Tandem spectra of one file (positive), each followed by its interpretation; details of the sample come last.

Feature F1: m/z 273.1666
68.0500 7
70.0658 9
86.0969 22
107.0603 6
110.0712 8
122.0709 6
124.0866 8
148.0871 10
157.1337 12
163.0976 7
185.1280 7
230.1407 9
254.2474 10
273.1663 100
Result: Small ions: 124.0866 C6H10N3+, 110.0712 C5H8N3+, 70.0658 C4H8N+. Commonly read as 110.0712 (histidine immonium), 70.0658 (proline immonium), though other structures fit. Formula: undetermined. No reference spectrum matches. Retention time: 5.1 min.

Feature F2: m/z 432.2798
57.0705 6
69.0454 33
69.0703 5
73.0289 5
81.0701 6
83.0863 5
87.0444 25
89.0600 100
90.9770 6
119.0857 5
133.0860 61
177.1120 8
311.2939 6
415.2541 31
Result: Neutral losses: NH3 to 415.2541. Assigned ions: 415.2541 C18H39O10+, 133.0860 C6H13O3+, 89.0600 C4H9O2+, 87.0444 C4H7O2+. [M+NH4]+ of C18H38O10; probably Nonaethylene glycol, OCCOCCOCCOCCOCCOCCOCCOCCOCCO or a near isomer. Class: Organooxygen compounds. (p = 0.90). Retention time: 5.1 min.
Possible structures for C18H38O10 [M+NH4]+ (probability): 0.42 Nonaethylene glycol, OCCOCCOCCOCCOCCOCCOCCOCCOCCO; 0.58 none of these

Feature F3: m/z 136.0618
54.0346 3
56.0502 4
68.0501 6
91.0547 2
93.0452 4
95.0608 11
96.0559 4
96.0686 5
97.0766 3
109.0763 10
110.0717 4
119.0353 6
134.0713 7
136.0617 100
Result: Neutral losses: NH3 to 119.0353. Fragments: 119.0353 C5H3N4+, 96.0559 C4H6N3+, 54.0346 C3H4N+. Composition C5H6N5+; not identified further. Retention time: 5.1 min.

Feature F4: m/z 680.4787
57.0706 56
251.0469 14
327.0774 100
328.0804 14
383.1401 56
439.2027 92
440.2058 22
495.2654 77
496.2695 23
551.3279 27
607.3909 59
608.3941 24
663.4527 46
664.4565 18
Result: Neutral losses: NH3 to 663.4527. Main product ions: 439.2027 C26H32O4P+, 327.0774 C18H16O4P+. [M+NH4]+ of C42H63O4P, probably Tris(2,4-di-tert-butylphenyl)phosphate, CC(C)(C)c1ccc(OP(=O)(Oc2ccc(C(C)(C)C)cc2C(C)(C)C)Oc2ccc(C(C)(C)C)cc2C(C)(C)C)c(C(C)(C)C)c1. Class: Organic phosphoric acids and derivatives. (p = 0.72). Retention time: 5.1 min.
Possible structures for C42H63O4P [M+NH4]+ (probability): 0.72 Tris(2,4-di-tert-butylphenyl)phosphate, CC(C)(C)c1ccc(OP(=O)(Oc2ccc(C(C)(C)C)cc2C(C)(C)C)Oc2ccc(C(C)(C)C)cc2C(C)(C)C)c(C(C)(C)C)c1; 0.28 none of these

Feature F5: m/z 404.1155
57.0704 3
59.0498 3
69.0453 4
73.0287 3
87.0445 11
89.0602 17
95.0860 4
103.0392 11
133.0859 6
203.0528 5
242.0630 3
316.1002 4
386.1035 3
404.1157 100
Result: Neutral losses: C6H10O5 to 242.0630. Small ions: 103.0392 C4H7O3+, 89.0602 C4H9O2+, 87.0445 C4H7O2+. Commonly read as 89.0602 (polyethylene glycol unit), though other structures fit. Formula: undetermined. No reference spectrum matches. Retention time: 5.1 min.

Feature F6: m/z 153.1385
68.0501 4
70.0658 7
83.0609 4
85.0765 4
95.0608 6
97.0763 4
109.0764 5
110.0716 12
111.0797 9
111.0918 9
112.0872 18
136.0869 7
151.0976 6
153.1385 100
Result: Neutral losses: C3H6 to 111.0918, C4H8 to 97.0763, C5H8 to 85.0765. Assigned ions: 111.0918 C6H11N2+, 109.0764 C6H9N2+, 95.0608 C5H7N2+, 85.0765 C4H9N2+, 70.0658 C4H8N+, 68.0501 C4H6N+. Composition C9H17N2+; not identified further. Retention time: 5.1 min.

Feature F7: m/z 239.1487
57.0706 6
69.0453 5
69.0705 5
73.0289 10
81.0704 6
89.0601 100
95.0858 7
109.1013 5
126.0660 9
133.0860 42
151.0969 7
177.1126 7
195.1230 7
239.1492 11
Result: [M+H]+ of C10H22O6, probably pentaethylene glycol, OCCOCCOCCOCCOCCO. (p = 0.76). Retention time: 5.1 min.
Possible structures for C10H22O6 [M+H]+ (probability): 0.76 pentaethylene glycol, OCCOCCOCCOCCOCCO; 0.24 none of these

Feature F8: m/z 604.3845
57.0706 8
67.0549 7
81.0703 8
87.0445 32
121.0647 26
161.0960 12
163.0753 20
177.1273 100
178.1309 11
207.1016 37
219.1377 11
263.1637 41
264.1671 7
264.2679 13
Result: Fragment formulas: 263.1637 C16H23O3+, 177.1273 C12H17O+. [M+NH4]+ of C34H50O8; best candidate, uncertain: Cc1cc(CCC(=O)OCCOCCOCCOC(=O)CCc2cc(C)c(O)c(C(C)(C)C)c2)cc(C(C)(C)C)c1O. Class: Benzene and substituted derivatives. (p = 0.58). Retention time: 5.1 min.
Possible structures for C34H50O8 [M+NH4]+ (probability): 0.58 Cc1cc(CCC(=O)OCCOCCOCCOC(=O)CCc2cc(C)c(O)c(C(C)(C)C)c2)cc(C(C)(C)C)c1O; 0.42 none of these

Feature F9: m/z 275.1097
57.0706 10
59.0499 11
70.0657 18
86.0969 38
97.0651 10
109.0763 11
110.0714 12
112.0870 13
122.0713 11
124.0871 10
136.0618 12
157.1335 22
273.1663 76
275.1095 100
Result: Small ions: 136.0618 C5H6N5+, 112.0870 C5H10N3+, 70.0657 C4H8N+. Commonly read as 136.0618 (protonated adenine), 70.0657 (proline immonium), though other structures fit. Formula: undetermined. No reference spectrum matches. Retention time: 5.1 min.

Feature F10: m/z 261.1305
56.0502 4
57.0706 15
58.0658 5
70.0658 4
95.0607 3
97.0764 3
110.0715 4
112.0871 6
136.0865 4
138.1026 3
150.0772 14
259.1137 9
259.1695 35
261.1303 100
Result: Small ions: 112.0871 C5H10N3+, 58.0658 C3H8N+, 57.0706 C4H9+. Formula: undetermined. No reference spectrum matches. Retention time: 5.1 min.

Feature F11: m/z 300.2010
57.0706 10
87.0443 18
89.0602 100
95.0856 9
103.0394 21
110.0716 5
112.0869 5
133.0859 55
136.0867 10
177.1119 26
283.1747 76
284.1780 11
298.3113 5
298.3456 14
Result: Neutral losses: NH3 to 283.1747. Fragment formulas: 283.1747 C12H27O7+, 133.0859 C6H13O3+, 103.0394 C4H7O3+, 89.0602 C4H9O2+, 87.0443 C4H7O2+, 57.0706 C4H9+. [M+NH4]+ of C12H26O7; probably Hexaethylene glycol, OCCOCCOCCOCCOCCOCCO or a near isomer. Class: Organooxygen compounds. (p = 0.75). Retention time: 5.1 min.
Possible structures for C12H26O7 [M+NH4]+ (probability): 0.42 Hexaethylene glycol, OCCOCCOCCOCCOCCOCCO; 0.58 none of these

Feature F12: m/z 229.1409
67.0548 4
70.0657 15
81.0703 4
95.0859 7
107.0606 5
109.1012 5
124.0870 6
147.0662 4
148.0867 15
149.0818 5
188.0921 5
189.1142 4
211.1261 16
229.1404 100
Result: Small ions: 148.0867 C8H10N3+, 124.0870 C6H10N3+, 107.0606 C6H7N2+. Formula: undetermined. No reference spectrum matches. Retention time: 5.1 min.

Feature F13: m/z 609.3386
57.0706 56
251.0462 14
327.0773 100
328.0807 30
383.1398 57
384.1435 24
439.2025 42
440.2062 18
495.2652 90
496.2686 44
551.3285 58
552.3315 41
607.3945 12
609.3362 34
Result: Composition C34H50NaO8+; not identified further. Another ion of the same compound would help confirm this. Some main peaks are unassigned, so the spectrum may be mixed. Retention time: 5.2 min.

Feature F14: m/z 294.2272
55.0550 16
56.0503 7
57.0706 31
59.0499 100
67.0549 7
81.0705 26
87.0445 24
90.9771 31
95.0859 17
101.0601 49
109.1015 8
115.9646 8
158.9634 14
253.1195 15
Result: Ion formula probably C14H32NO5+. Another ion of the same compound would help confirm this. (p = 0.67). Retention time: 5.2 min.

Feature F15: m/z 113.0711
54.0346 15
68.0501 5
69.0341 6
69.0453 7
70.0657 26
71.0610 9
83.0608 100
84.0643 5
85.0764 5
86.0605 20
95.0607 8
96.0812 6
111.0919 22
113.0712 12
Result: Neutral losses: HCN to 86.0605, CH2O to 83.0608, HNCO to 70.0657. Main product ions: 83.0608 C4H7N2+, 70.0657 C4H8N+. Ion C5H9N2O+, likely [M+H]+ of C5H8N2O; structure open. (p = 0.73). Retention time: 5.2 min.
Possible structures for C5H8N2O [M+H]+ (probability): 0.05 2H-pyrimidin-1-ylmethanol, OCN1C=CC=NC1; 0.05 3-(2-oxoethylamino)propanenitrile, N#CCCNCC=O; 0.90 none of these

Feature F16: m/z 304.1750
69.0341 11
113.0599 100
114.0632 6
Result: Assigned ions: 113.0599 C6H9O2+, 69.0341 C4H5O+. [M+NH4]+ of C14H22O6, probably C=C(C)C(=O)OCCOCCOCCOC(=O)C(=C)C. Class: Carboxylic acids and derivatives. (p = 0.75). Retention time: 5.2 min.
Possible structures for C14H22O6 [M+NH4]+ (probability): 0.75 C=C(C)C(=O)OCCOCCOCCOC(=O)C(=C)C; 0.25 none of these

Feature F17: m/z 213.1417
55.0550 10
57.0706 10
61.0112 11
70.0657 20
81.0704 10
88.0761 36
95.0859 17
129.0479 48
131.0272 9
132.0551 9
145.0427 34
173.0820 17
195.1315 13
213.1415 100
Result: Neutral losses: H2O to 195.1315. Small ions: 95.0859 C7H11+, 81.0704 C6H9+, 70.0657 C4H8N+. Commonly read as 70.0657 (proline immonium), though other structures fit. Formula: undetermined. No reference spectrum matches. Retention time: 5.2 min.

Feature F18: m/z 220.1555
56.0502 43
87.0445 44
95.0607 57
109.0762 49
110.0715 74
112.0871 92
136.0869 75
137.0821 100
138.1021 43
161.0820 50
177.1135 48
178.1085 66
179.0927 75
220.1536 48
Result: Neutral losses: C3H6 to 178.1085, C3H9N to 161.0820. Assigned ions: 137.0821 C6H9N4+, 136.0869 C7H10N3+, 112.0871 C5H10N3+. Ion formula probably C11H18N5+. (p = 0.52). Retention time: 5.2 min.

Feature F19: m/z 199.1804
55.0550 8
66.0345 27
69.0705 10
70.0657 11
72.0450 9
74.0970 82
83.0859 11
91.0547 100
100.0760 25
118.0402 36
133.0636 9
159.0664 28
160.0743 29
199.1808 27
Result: Ion formula probably C11H23N2O+. The call may need more than this one scan. (p = 0.83). Retention time: 5.2 min.
Possible structures for C11H22N2O [M+H]+ (probability): 0.30 3-cyclohexyl-1,1-diethylurea, CCN(CC)C(=O)NC1CCCCC1; 0.04 3-(cyclopentylmethyl)-1,1-diethylurea, CCN(CC)C(=O)NCC1CCCC1; 0.66 none of these

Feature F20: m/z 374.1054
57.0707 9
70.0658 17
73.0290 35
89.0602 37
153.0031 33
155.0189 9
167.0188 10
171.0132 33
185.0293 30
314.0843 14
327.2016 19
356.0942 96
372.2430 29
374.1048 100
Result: Neutral losses: C2H4O2 to 314.0843. Fragment formulas: 356.0942 C13H19NNaO9+, 185.0293 C4H9O8+, 171.0132 C3H7O8+, 153.0031 C3H5O7+, 89.0602 C4H9O2+, 73.0290 C3H5O2+. Ion C13H21NNaO10+, likely [M+Na]+ of C13H21NO10; structure open. (p = 0.88). Retention time: 5.2 min.
Possible structures for C13H21NO10 [M+Na]+ (probability): 0.10 N-Acetyl-9-O-acetylneuraminic acid, CC(=O)NC1C(O)CC(O)(C(=O)O)OC1C(O)C(O)COC(C)=O; 0.03 CC(=O)NC1C(C(O)C(O)CO)OC(O)(C(=O)O)CC1(O)C(C)=O; 0.87 none of these

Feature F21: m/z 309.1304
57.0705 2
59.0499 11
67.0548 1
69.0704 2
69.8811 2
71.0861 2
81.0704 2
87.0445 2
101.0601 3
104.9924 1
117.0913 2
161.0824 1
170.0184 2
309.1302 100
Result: [M+Na]+ of C14H22O6; best candidate, uncertain: C=C(C)C(=O)OCCOCCOCCOC(=O)C(=C)C. Another ion of the same compound would help confirm this. (p = 0.53). Retention time: 5.2 min.

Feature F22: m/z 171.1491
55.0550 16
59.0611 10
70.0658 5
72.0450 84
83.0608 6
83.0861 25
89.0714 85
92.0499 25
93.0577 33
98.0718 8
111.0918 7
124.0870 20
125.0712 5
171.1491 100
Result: Assigned ions: 92.0499 C6H6N+, 89.0714 C3H9N2O+, 83.0861 C6H11+, 72.0450 C3H6NO+. Ion C9H19N2O+, likely [M+H]+ of C9H18N2O; structure open. (p = 0.88). Retention time: 5.2 min.
Possible structures for C9H18N2O [M+H]+ (probability): 0.35 3-Cyclohexyl-1,1-dimethylurea, CN(C)C(=O)NC1CCCCC1; 0.65 none of these

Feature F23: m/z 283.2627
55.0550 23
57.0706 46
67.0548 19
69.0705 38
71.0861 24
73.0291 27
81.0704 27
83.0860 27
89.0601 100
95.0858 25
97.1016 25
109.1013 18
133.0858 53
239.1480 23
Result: Small ions: 89.0601 C4H9O2+, 83.0860 C6H11+, 69.0705 C5H9+. Commonly read as 89.0601 (polyethylene glycol unit), though other structures fit. Formula: undetermined. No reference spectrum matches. Retention time: 5.2 min.

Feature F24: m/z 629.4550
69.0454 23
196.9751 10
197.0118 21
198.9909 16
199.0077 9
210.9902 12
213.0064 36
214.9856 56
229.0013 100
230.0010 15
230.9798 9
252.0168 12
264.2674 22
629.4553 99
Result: Small ions: 69.0454 C3H5N2+. Formula: undetermined. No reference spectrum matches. Retention time: 5.2 min.

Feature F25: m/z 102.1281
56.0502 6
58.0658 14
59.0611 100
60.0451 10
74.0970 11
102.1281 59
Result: Neutral losses: C2H4 to 74.0970. Peaks explained: 74.0970 C4H12N+, 58.0658 C3H8N+. Composition C6H16N+; not identified further. Some main peaks are unassigned, so the spectrum may be mixed. Retention time: 5.2 min.

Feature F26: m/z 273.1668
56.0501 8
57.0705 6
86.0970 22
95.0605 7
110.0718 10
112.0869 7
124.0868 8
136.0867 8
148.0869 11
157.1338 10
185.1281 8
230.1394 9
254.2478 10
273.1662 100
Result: Small ions: 148.0869 C8H10N3+, 136.0867 C7H10N3+, 56.0501 C3H6N+. Formula: undetermined. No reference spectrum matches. Retention time: 5.3 min.

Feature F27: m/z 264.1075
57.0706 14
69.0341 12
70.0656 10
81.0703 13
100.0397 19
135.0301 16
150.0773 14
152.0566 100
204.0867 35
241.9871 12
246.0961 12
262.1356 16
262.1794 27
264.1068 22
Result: Neutral losses: C2H4O2 to 204.0867. Ion formula probably C10H18NO7+. The call may need more than this one scan. Retention time: 5.3 min.

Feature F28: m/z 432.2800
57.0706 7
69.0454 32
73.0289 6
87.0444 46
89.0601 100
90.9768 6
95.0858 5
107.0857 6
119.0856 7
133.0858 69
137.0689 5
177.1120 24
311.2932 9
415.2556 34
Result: Neutral losses: NH3 to 415.2556. [M+NH4]+ of C18H38O10; probably Nonaethylene glycol, OCCOCCOCCOCCOCCOCCOCCOCCOCCO or a near isomer. Class: Organooxygen compounds. (p = 0.90). Retention time: 5.3 min.
Possible structures for C18H38O10 [M+NH4]+ (probability): 0.42 Nonaethylene glycol, OCCOCCOCCOCCOCCOCCOCCOCCOCCO; 0.58 none of these

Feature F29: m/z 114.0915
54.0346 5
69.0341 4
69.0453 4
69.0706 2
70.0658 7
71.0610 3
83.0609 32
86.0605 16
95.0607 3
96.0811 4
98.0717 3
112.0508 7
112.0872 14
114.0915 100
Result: Neutral losses: H2O to 96.0811, C2H4 to 86.0605, C2H7N to 69.0341. Fragments: 86.0605 C4H8NO+, 70.0658 C4H8N+, 54.0346 C3H4N+. Ion C6H12NO+, likely [M+H]+ of C6H11NO; structure open. Retention time: 5.3 min.

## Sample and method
Acquired on: Q Exactive
Sample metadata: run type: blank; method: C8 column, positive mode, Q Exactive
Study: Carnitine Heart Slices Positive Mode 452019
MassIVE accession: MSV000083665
